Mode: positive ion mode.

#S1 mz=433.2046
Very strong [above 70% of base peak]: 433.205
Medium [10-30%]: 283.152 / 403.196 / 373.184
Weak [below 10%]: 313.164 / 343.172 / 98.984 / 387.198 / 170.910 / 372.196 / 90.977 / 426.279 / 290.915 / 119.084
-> Losses from the precursor: CH2O2 to 387.198, C2H4O2 to 373.184. tR 10.3 min.

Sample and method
Mass spectrometer: Q Exactive
Study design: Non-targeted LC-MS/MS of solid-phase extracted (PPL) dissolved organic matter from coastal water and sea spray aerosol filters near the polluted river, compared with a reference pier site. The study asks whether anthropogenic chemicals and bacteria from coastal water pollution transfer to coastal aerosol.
Sample: run type: blank
Dataset: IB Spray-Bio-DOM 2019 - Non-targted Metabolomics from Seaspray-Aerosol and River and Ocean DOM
